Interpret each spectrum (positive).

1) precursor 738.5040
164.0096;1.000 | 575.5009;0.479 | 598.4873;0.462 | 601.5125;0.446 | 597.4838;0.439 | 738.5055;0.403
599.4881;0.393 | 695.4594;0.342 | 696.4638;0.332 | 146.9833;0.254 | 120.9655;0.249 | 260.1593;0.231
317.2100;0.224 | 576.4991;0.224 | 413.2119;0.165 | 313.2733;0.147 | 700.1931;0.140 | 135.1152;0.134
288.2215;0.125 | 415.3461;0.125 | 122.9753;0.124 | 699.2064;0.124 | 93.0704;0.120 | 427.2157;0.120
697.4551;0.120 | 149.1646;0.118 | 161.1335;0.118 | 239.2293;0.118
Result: Tentatively the lipid PE 34:2 (C39H74NO8P, [M+Na]+). (p = 0.57). Eluted at 635 s.
Peak assignments: 738.5055: precursor; 695.4594: C37H69NaO8P+ (loss of C2H5N); 601.5125: C37H70NaO4+ (loss of C2H4NO4P); 597.4838: C37H66NaO4+ (loss of C2H8NO4P); 313.2733: C19H37O3+; 161.1335: C12H17+; 146.9833: C4H4O4P+; 93.0704: C7H9+

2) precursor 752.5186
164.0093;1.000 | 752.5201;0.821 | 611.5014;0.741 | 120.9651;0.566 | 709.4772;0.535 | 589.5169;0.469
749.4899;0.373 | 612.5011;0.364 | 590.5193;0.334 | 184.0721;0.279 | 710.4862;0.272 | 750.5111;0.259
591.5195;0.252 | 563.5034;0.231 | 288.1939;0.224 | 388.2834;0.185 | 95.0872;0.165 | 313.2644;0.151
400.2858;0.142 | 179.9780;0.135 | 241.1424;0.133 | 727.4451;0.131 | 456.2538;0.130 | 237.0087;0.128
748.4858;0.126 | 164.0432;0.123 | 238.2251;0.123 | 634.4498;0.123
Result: Tentative composition C40H76NNaO8P+. (p = 0.74). Eluted at 677 s.
Peak assignments: 752.5201: precursor; 709.4772: C38H71NaO8P+ (loss of C2H5N); 612.5011: C39H66NO4+ (loss of CH10NaO4P); 164.0432: C3H12NNaO3P+

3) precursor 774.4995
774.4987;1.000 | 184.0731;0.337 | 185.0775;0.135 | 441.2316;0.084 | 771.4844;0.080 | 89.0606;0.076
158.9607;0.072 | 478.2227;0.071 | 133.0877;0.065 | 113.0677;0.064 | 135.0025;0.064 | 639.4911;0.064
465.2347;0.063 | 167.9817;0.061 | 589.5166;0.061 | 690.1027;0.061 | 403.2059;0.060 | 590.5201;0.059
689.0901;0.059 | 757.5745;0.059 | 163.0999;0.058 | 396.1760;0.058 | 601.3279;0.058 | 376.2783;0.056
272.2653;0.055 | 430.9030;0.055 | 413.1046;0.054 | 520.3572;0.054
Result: Low-mass fragments fit 89.0606 C4H9O2+. Possible markers: 89.0606 (polyethylene glycol unit). Eluted at 711 s.

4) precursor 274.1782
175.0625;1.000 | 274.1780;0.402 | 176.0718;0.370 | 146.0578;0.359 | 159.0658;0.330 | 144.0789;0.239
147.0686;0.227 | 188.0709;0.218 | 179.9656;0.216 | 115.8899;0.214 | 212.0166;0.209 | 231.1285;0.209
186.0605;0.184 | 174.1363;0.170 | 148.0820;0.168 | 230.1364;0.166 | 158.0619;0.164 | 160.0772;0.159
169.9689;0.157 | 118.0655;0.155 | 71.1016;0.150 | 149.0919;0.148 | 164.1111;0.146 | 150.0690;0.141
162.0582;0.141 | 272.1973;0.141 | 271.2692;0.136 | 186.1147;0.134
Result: No annotation. Eluted at 731 s.

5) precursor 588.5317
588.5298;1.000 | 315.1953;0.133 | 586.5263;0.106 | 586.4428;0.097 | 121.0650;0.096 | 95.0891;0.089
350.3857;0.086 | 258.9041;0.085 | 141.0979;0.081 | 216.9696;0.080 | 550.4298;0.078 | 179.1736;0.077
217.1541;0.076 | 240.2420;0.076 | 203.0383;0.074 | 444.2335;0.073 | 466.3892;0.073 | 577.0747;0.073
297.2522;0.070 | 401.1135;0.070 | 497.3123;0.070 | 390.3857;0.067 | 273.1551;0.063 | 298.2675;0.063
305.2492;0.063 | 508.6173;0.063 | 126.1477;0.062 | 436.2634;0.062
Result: The ion is C36H71NNaO3+. This ion alone may not settle the call. Eluted at 733 s.

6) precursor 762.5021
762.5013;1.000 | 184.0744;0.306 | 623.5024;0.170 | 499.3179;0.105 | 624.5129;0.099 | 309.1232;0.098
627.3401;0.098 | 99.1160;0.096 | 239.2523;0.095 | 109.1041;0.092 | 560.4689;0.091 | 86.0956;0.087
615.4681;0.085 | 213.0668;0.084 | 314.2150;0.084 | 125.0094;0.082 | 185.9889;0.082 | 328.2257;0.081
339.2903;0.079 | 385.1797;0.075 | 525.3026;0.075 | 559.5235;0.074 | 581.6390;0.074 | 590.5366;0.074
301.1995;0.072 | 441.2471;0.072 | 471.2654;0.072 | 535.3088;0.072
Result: Low-mass fragments fit 99.1160 C7H15+, 86.0956 C5H12N+. Eluted at 746 s.

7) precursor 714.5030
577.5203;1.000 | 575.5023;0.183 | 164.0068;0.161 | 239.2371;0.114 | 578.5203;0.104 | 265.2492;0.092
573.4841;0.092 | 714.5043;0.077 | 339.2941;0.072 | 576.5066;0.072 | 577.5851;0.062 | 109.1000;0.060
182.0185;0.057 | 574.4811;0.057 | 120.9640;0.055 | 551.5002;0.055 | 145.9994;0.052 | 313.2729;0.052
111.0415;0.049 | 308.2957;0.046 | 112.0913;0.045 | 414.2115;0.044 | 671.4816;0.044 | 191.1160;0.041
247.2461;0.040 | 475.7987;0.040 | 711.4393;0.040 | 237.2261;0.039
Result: Tentatively the lipid PE 32:0 (C37H74NO8P, [M+Na]+). This ion alone may not settle the call. (p = 0.55). Eluted at 748 s.
Peak assignments: 714.5043: precursor; 575.5023: C35H68NaO4+ (loss of C2H6NO4P); 573.4841: C35H66NaO4+ (loss of C2H8NO4P); 313.2729: C19H37O3+; 308.2957: C20H38NO+; 265.2492: C16H34NaO+; 239.2371: C16H31O+; 182.0185: C2H10NNaO5P+; 164.0068: C2H8NNaO4P+; 145.9994: C4H5NO3P+; 111.0415: C4H8NaO2+; 109.1000: C8H13+

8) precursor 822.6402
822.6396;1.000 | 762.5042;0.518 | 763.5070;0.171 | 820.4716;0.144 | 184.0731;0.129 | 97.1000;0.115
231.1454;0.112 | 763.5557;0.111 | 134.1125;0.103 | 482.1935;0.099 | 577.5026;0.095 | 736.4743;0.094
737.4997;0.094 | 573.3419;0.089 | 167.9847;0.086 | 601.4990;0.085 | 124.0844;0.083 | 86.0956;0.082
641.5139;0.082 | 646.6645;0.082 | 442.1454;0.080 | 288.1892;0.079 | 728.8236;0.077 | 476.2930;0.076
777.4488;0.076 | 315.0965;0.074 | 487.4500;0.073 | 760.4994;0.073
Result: Low-mass fragments fit 97.1000 C7H13+, 86.0956 C5H12N+. Eluted at 772 s.

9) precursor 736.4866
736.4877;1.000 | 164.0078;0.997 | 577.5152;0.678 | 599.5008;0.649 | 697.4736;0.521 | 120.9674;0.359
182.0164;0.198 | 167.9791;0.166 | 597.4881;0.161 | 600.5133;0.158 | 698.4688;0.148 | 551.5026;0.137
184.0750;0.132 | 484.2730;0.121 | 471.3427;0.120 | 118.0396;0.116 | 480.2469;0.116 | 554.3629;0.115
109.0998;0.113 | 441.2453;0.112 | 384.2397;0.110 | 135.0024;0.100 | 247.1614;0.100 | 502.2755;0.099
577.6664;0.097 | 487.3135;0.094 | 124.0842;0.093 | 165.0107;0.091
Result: Tentatively the lipid PE 34:3 (C39H72NO8P, [M+Na]+). (p = 0.57). Eluted at 780 s.
Peak assignments: 736.4877: precursor; 698.4688: C36H70NNaO8P+ (loss of C3H2); 600.5133: C35H71NO4P+ (loss of C4HNaO4); 599.5008: C37H68NaO4+ (loss of C2H4NO4P); 487.3135: C24H49NaO6P+; 480.2469: C23H40NNaO6P+; 184.0750: C12H10NO+; 164.0078: C2H8NNaO4P+; 120.9674: C2H2O4P+

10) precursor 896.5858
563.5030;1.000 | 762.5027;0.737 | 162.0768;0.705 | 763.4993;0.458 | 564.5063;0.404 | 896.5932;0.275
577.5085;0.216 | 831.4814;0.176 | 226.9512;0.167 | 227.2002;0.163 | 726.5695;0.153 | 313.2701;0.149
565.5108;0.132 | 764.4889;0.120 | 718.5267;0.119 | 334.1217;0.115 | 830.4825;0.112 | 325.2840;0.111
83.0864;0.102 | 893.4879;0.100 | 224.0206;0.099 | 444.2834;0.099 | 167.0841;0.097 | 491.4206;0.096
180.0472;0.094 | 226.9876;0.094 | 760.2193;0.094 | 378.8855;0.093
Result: Low-mass fragments fit 83.0864 C6H11+. Eluted at 792 s.

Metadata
Species: Pseudomonas aeruginosa
MS platform: maXis
Study design: Pseudomonas aeruginosa strains were grown as cultures with or without bicarbonate, and the agar medium was sampled at positions through its depth and width (3D sectioning) for metabolomics. The design compares several strains (PAO1, PA14, and two cystic fibrosis isolates) with and without bicarbonate, along with medium controls.
Treatment: no bicarbonate (control)
Strain: PACF09
Project: Bicarbonate and Pseudomonas 3D
Tags: 3D Microbial culture
MassIVE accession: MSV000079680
